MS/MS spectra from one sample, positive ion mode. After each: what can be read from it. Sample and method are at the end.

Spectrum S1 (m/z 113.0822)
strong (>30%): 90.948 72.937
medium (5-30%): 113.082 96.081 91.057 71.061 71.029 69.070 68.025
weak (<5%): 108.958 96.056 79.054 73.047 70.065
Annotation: Ion C4H9N4+, likely [M+H]+ of C4H8N4; structure open. Much of the strong signal is not assigned to this ion. Observed at 0.8 min.

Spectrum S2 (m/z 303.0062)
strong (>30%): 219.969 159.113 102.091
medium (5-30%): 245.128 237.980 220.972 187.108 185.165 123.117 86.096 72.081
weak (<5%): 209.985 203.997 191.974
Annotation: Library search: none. Formula: undetermined. Fragments with one fitting formula: 102.091 C5H12NO+, 86.096 C5H12N+, 72.081 C4H10N+. Observed at 0.8 min.

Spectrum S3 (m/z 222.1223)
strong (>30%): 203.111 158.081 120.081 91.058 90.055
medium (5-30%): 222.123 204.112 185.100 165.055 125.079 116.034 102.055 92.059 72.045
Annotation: Assigned ions: 120.081 C8H10N+, 102.055 C4H8NO2+, 90.055 C3H8NO2+, 72.045 C3H6NO+. Composition C11H16N3O2+; not identified further. Observed at 0.6 min.

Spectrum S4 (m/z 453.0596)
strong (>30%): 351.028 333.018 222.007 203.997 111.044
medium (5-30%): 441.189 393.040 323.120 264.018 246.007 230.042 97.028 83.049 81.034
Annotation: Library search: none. Tentative formulas, best first: C18H17N2O10S+ (76% of fragment height). If right, neutral C18H16N2O10S, [M+H]+. If C18H17N2O10S+: fragment formulas: 351.028 C14H11N2O7S+, 203.997 C6H6NO5S+, 111.044 C6H7O2+. Precursor loses C2H4O2 to 393.040. Observed at 0.9 min.

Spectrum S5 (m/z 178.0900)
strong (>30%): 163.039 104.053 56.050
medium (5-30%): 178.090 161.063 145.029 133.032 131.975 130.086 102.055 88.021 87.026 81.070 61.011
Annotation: Assigned ions: 161.063 C7H13O2S+, 130.086 C6H12NO2+, 104.053 C4H10NS+, 88.021 C3H6NS+, 61.011 C2H5S+, 56.050 C3H6N+. Likely Methionine ethyl ester, CCOC(=O)C(N)CCSC (C7H15NO2S, [M+H]+). Likely class: Carboxylic acids and derivatives. Observed at 0.9 min.
Possible structures for C7H15NO2S [M+H]+ (probability): Methionine ethyl ester, CCOC(=O)C(N)CCSC, p=80%; other, p=20%

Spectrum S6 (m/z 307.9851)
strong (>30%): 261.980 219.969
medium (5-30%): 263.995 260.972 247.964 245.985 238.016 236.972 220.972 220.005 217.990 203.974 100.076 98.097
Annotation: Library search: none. Formula: undetermined. Precursor loses CO2 to 263.995, CH2O2 to 261.980, C2H4O2 to 247.964. Fragments with one fitting formula: 100.076 C5H10NO+, 98.097 C6H12N+. Observed at 0.8 min.

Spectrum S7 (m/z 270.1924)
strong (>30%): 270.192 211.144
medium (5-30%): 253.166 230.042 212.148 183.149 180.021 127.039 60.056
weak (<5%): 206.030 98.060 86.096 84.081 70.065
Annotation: Fragment formulas: 253.166 C12H21N4O2+, 211.144 C11H19N2O2+, 183.149 C10H19N2O+, 98.060 C5H8NO+. Tentatively cyclo(L-Leu-Arg), CC(C)CC1NC(=O)C(CCCNC(=N)N)NC1=O or a related isomer (C12H23N5O2, [M+H]+). Likely class: Carboxylic acids and derivatives. Observed at 0.7 min.
Possible structures for C12H23N5O2 [M+H]+ (probability): cyclo(L-Leu-Arg), CC(C)CC1NC(=O)C(CCCNC(=N)N)NC1=O, p=36%; CCC(C)C1NC(=O)C(CCCNC(=N)N)NC1=O (in silico), p=8%; other, p=56%

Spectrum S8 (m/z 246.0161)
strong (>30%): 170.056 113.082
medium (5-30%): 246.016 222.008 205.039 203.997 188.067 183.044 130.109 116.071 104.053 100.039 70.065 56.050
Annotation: Tentative composition C10H9KNO4+. Another ion of the same compound would help confirm this. Much of the strong signal is not assigned to this ion. Observed at 0.8 min.

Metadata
Species: Homo sapiens
MS platform: Q Exactive
Run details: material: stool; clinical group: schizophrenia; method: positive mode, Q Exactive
Title: Schizophrenia and aging study
MassIVE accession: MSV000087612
